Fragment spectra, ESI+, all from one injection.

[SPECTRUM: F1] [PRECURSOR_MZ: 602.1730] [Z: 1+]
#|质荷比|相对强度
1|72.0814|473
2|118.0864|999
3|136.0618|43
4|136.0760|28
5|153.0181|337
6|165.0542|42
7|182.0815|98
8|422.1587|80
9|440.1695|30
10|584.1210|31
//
Tentative formulas, best first: C25H32NO16+, score 0.75. Assuming C25H32NO16+: main product ions: 422.1587 C24H24NO6+, 182.0815 C9H12NO3+, 165.0542 C9H9O3+, 153.0181 C7H5O4+. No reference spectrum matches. It comes off at 115 s.

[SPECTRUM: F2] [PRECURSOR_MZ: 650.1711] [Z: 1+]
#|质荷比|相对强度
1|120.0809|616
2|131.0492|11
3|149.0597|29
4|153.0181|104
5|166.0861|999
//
Tentative formulas, best first: C29H32NO16+, score 0.89. Assuming C29H32NO16+: fragment formulas: 166.0861 C9H12NO2+, 153.0181 C7H5O4+. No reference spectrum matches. It comes off at 119 s.

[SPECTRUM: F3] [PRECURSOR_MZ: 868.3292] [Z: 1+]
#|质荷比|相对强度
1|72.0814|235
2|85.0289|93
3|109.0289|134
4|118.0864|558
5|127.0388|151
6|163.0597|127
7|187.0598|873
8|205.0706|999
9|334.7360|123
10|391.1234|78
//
Fragments with one fitting formula: 118.0864 C5H12NO2+, 109.0289 C6H5O2+, 85.0289 C4H5O2+, 72.0814 C4H10N+. No formula scored well. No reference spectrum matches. It comes off at 114 s.

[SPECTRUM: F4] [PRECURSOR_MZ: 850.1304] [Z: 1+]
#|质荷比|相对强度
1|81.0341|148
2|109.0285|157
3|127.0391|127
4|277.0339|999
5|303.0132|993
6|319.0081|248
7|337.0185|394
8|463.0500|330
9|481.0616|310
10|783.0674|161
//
Best ion formula, uncertain: C35H32NO24+. Likely class: Tannins. (p = 0.73). It comes off at 116 s.
Annotated peaks: 81.0341 = C5H5O+ | 109.0285 = C6H5O2+ | 277.0339 = C13H9O7+ | 337.0185 = C14H9O10+ | 463.0500 = C20H15O13+ | 481.0616 = C20H17O14+ | 783.0674 = C34H23O22+

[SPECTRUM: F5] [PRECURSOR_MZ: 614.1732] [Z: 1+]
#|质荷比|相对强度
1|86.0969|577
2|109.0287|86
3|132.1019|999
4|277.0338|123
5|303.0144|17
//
Tentative formulas, best first: C26H32NO16+, score 0.65. Assuming C26H32NO16+: fragments: 277.0338 C13H9O7+, 109.0287 C6H5O2+. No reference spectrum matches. It comes off at 137 s.

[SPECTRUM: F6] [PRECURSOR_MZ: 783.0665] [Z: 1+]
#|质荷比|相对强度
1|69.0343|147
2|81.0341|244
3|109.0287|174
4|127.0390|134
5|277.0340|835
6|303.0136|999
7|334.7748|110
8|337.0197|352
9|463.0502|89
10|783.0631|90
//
Ion C34H23O22+, likely [M+H]+ of C34H22O22; structure open. Likely class: Tannins. (p = 0.71). It comes off at 125 s.
Annotated peaks: 69.0343 = C4H5O+ | 81.0341 = C5H5O+ | 109.0287 = C6H5O2+ | 277.0340 = C13H9O7+ | 337.0197 = C14H9O10+ | 463.0502 = C20H15O13+ | 783.0631 = C34H23O22+ (precursor)

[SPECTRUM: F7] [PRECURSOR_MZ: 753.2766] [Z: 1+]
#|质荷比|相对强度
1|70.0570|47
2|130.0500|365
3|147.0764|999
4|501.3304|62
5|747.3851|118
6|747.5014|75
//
Fragments with one fitting formula: 147.0764 C5H11N2O3+, 130.0500 C5H8NO3+. No formula scored well. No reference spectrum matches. It comes off at 111 s.

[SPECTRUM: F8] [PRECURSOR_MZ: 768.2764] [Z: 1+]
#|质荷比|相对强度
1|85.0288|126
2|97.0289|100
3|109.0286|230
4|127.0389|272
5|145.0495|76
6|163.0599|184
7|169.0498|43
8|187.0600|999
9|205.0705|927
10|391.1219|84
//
[M+NH4]+ of C28H46O23; a weak lead is CC(=O)OCC1OC(O)C(O)C(OC2OC(CO)C(O)C(OC3OC(CO)C(O)C(OC(C)=O)C3OC3OC(CO)C(O)C(O)C3O)C2O)C1O or something close to it. Likely class: Organooxygen compounds. (p = 0.50). It comes off at 112 s.
Annotated peaks: 85.0288 = C4H5O2+ | 97.0289 = C5H5O2+ | 109.0286 = C6H5O2+ | 145.0495 = C6H9O4+ | 163.0599 = C6H11O5+ | 169.0498 = C8H9O4+ | 187.0600 = C8H11O5+ | 205.0705 = C8H13O6+ | 391.1219 = C16H23O11+

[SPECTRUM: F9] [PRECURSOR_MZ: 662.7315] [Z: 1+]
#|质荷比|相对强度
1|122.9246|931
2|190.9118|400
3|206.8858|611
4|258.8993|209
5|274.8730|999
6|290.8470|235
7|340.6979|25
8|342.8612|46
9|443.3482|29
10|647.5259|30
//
Likely inorganic or metal-containing ion. (p = 0.80). It comes off at 107 s.

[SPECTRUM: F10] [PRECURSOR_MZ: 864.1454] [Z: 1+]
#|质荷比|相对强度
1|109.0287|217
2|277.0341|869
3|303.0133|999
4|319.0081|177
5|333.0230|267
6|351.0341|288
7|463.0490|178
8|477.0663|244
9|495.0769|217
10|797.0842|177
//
Ion C36H34NO24+, likely [M+NH4]+ of C36H30O24; structure open. Likely class: Tannins. (p = 0.89). It comes off at 118 s.
Annotated peaks: 109.0287 = C6H5O2+ | 277.0341 = C13H9O7+ | 333.0230 = C15H9O9+ | 351.0341 = C15H11O10+ | 463.0490 = C20H15O13+ | 477.0663 = C21H17O13+ | 495.0769 = C21H19O14+ | 797.0842 = C35H25O22+

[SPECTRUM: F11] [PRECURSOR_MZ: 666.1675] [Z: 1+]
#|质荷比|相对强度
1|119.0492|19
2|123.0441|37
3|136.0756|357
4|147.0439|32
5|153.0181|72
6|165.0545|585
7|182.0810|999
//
Best ion formula, uncertain: C29H32NO17+. (p = 0.58). It comes off at 115 s.
Annotated peaks: 136.0756 = C8H10NO+ | 153.0181 = C7H5O4+ | 165.0545 = C9H9O3+ | 182.0810 = C9H12NO3+

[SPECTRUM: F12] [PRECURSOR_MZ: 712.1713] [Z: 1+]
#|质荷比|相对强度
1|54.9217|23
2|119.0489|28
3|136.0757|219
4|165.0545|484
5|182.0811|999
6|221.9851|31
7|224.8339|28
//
Tentative formulas, best first: C30H34NO19+, score 0.88. Assuming C30H34NO19+: fragment formulas: 182.0811 C9H12NO3+, 165.0545 C9H9O3+. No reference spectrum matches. It comes off at 137 s.

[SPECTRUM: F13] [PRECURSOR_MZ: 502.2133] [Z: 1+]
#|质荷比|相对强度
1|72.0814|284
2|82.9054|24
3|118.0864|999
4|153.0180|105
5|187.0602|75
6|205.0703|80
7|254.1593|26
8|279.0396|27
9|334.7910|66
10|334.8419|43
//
Tentative formulas, best first: C19H36NO14+, score 0.66. Assuming C19H36NO14+: fragment formulas: 205.0703 C8H13O6+, 187.0602 C8H11O5+, 153.0180 C7H5O4+. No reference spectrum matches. It comes off at 114 s.

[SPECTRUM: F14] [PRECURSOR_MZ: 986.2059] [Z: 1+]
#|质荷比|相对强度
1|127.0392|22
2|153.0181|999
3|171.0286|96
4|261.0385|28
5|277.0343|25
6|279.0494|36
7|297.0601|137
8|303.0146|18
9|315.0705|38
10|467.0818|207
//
Best ion formula, uncertain: C40H44NO28+. (p = 0.58). It comes off at 116 s.
Annotated peaks: 153.0181 = C7H5O4+ | 171.0286 = C7H7O5+ | 297.0601 = C13H13O8+ | 467.0818 = C20H19O13+

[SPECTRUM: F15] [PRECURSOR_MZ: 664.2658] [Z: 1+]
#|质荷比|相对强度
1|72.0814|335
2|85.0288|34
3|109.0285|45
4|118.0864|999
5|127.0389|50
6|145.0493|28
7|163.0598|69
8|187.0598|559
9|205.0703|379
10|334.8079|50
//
Fragments with one fitting formula: 118.0864 C5H12NO2+, 72.0814 C4H10N+. No formula scored well. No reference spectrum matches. It comes off at 114 s.

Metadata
Organism or sample type: Ricinus communis
Acquired on: Orbitrap Fusion
Run details: setting: botanical garden, adult live plants; material: flower
Title: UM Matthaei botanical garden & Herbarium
